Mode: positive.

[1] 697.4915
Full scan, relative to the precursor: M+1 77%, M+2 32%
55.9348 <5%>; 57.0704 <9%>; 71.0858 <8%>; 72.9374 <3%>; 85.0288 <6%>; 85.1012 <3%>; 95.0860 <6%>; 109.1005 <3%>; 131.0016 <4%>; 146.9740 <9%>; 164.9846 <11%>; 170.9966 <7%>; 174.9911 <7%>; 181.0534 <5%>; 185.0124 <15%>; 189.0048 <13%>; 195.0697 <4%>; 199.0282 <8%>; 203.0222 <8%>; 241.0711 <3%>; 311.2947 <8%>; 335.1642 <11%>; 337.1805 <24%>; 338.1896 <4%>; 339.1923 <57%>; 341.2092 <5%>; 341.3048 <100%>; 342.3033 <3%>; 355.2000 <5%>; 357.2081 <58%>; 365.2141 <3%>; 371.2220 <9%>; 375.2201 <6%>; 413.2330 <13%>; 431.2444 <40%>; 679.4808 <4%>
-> Low-mass fragments fit 95.0860 C7H11+, 85.0288 C4H5O2+, 71.0858 C5H11+, 57.0704 C4H9+. Observed at 16.7 min. Collision energy 32.

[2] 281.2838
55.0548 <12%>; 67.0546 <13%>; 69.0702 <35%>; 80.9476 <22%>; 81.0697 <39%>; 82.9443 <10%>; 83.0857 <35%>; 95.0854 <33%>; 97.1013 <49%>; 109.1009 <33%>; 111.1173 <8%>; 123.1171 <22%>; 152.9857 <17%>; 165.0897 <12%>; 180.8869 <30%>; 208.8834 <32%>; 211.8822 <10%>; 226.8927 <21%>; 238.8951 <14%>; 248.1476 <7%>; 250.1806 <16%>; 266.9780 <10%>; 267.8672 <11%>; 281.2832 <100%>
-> Tentative composition C19H37O+. The spectrum may be mixed. Observed at 16.8 min. Collision energy 32.

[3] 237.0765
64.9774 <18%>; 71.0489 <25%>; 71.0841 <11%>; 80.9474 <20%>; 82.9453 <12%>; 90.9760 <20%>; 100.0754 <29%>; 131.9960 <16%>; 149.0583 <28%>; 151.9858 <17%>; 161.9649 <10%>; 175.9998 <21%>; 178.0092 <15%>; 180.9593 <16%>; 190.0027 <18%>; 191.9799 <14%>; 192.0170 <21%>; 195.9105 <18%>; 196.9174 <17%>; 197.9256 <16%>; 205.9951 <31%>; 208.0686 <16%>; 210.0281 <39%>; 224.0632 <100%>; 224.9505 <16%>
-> Low-mass fragments fit 100.0754 C5H10NO+, 71.0489 C4H7O+. The spectrum may be mixed. Observed at 16.8 min. Collision energy 32.

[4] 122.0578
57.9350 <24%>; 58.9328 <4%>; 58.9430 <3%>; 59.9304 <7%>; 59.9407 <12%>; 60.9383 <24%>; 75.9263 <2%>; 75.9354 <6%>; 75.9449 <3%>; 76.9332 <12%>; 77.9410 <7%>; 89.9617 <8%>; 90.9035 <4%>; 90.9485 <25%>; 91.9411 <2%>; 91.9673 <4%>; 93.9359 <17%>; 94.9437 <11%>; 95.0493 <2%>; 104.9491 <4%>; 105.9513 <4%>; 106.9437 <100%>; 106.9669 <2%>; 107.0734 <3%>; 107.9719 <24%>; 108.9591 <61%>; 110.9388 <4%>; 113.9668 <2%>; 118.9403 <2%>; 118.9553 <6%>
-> Reads as inorganic or metal-containing ion. The spectrum may be mixed. Observed at 16.9 min. Collision energy 32.

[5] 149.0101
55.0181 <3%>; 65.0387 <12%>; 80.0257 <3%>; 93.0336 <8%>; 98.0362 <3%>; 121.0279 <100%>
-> Unassigned. The spectrum may be mixed. Observed at 16.9 min. Collision energy 32.

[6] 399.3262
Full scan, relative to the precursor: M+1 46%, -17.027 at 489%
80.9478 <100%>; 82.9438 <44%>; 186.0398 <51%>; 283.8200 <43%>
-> Tentative composition C27H43O2+. This scan alone may not settle the call. Observed at 16.9 min. Collision energy 32.

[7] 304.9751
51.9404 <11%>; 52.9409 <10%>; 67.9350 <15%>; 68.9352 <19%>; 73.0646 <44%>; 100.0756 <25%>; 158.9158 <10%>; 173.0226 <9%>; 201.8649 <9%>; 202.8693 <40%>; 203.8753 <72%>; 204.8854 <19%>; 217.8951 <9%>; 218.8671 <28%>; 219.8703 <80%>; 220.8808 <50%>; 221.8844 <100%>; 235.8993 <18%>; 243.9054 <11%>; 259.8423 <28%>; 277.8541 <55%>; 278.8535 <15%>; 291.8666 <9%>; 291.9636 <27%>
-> Reads as inorganic or metal-containing ion. The spectrum may be mixed. Observed at 16.9 min. Collision energy 32.

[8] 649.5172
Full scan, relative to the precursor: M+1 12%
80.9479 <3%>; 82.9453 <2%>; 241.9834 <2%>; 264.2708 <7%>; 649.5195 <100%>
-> Reads as inorganic or metal-containing ion. Observed at 16.9 min. Collision energy 32.

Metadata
Source: Homo sapiens
MS platform: Thermo Q Exactive HF-X Orbitrap
Preparation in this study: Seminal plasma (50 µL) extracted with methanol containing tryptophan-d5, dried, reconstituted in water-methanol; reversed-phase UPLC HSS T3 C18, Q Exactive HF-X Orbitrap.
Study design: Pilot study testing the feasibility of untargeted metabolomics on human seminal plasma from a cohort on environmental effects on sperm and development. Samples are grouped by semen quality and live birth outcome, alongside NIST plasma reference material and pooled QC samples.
Sample metadata: clinical group: normal semen quality; birth outcome: Live birth; material: seminal plasma; seminal quality: NSQ
Title: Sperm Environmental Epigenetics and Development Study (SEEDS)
